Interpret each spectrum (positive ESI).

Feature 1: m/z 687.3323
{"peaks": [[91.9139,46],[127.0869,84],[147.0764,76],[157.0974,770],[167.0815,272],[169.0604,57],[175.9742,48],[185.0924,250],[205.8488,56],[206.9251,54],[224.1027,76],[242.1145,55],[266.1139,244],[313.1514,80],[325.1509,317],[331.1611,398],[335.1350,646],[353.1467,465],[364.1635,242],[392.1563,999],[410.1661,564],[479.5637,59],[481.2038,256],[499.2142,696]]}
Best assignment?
Candidate ion formulas, none certain: C32H51N2O14+ (93% of fragment height). Low-mass fragments fit 167.0815 C8H11N2O2+, 157.0974 C7H13N2O2+, 127.0869 C6H11N2O+. tR 45 s.

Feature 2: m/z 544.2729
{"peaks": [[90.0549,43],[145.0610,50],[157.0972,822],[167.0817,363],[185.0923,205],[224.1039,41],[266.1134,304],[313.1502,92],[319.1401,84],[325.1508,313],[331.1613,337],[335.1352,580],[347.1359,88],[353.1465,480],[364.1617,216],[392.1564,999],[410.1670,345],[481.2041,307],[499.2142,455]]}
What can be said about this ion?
Mass differences fit C2H7N to 499.2142. Low-mass fragments fit 167.0817 C8H11N2O2+, 157.0972 C7H13N2O2+, 145.0610 C5H9N2O3+. tR 46 s.

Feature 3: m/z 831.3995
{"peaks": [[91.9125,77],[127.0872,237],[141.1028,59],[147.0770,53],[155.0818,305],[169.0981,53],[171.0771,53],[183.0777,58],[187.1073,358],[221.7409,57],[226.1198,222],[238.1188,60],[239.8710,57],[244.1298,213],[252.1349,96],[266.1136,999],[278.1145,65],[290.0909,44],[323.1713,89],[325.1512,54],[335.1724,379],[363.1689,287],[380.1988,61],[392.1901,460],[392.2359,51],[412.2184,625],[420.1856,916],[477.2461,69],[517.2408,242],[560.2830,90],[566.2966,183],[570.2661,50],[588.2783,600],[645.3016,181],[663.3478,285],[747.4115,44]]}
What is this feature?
Low-mass fragments fit 155.0818 C7H11N2O2+, 141.1028 C7H13N2O+, 127.0872 C6H11N2O+. tR 117 s.

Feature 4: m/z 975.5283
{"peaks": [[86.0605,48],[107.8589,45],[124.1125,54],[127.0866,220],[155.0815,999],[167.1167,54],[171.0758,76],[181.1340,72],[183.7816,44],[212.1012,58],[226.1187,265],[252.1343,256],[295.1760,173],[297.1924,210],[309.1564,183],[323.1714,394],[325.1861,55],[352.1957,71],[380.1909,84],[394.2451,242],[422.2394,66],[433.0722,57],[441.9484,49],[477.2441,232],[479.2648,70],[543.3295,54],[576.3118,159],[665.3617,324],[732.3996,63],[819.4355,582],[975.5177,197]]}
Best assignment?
Low-mass fragments fit 171.0758 C7H11N2O3+, 155.0815 C7H11N2O2+, 127.0866 C6H11N2O+. tR 133 s.

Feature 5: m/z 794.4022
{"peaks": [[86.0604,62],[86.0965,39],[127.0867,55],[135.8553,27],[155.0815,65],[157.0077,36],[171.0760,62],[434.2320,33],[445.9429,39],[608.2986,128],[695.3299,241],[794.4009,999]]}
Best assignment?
Ion C33H57N9NaO12+, likely [M+Na]+ of C33H57N9O12; structure open. This ion alone may not settle the call. tR 140 s.

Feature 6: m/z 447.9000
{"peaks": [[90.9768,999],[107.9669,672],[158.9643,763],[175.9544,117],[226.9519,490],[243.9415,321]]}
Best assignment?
Likely inorganic or metal-containing ion. tR 461 s.

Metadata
Mass spectrometer: Q Exactive
Study design: Interaction between Pseudomonas sp. 1606 and Bacillus velezensis FZB42 grown on solid KB medium. Monocultures, co-cultures with FZB42 and mutants, and interaction areas were sampled at 24 h and 48 h.
Preparation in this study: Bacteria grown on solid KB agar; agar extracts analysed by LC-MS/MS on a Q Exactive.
Sample: run type: medium control; medium: KB agar
Project: Pseud Bac interaction
